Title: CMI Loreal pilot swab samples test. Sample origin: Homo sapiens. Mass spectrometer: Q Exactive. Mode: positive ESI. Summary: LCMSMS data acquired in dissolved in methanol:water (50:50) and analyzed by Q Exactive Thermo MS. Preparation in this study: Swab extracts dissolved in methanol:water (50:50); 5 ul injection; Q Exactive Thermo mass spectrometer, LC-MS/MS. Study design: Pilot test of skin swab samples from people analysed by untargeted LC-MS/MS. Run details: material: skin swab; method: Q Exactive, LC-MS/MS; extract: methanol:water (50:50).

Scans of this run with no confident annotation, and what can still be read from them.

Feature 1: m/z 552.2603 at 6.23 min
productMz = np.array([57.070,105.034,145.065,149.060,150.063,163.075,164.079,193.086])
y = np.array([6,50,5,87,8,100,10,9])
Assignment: Low-mass fragments fit 57.070 C4H9+.

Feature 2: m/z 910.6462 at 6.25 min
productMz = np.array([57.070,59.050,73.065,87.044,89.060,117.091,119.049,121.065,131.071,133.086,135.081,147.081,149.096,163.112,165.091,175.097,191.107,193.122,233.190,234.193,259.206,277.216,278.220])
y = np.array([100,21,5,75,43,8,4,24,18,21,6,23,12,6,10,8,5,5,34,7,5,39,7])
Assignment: Best ion formula, uncertain: C47H92NO15+. (p = 0.51).
Peak formulas, by exact mass: m/z 277.216 C18H29O2+ | m/z 259.206 C18H27O+ | m/z 233.190 C16H25O+ | m/z 193.122 C12H17O2+ | m/z 191.107 C12H15O2+ | m/z 175.097 C8H15O4+ | m/z 165.091 C10H13O2+ | m/z 163.112 C11H15O+ | m/z 149.096 C10H13O+ | m/z 147.081 C10H11O+ | m/z 135.081 C9H11O+ | m/z 133.086 C6H13O3+ | m/z 131.071 C6H11O3+ | m/z 121.065 C8H9O+ | m/z 119.049 C8H7O+ | m/z 117.091 C6H13O2+ | m/z 89.060 C4H9O2+ | m/z 87.044 C4H7O2+ | m/z 73.065 C4H9O+ | m/z 59.050 C3H7O+ | m/z 57.070 C4H9+

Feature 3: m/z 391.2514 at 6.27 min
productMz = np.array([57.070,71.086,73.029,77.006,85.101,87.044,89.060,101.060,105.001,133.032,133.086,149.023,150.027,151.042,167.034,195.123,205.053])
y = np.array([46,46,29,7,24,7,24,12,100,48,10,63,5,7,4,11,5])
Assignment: Candidate ion formulas, none certain: C20H39O5S+, score 0.58. The first would be C20H38O5S as [M+H]+. If C20H39O5S+: assigned ions: 205.053 C8H13O4S+, 195.123 C8H19O5+, 151.042 C5H11O3S+, 133.032 C5H9O2S+, 105.001 C3H5O2S+, 101.060 C5H9O2+, 87.044 C4H7O2+, 85.101 C6H13+, 77.006 C2H5OS+, 73.029 C3H5O2+, 71.086 C5H11+, 57.070 C4H9+.
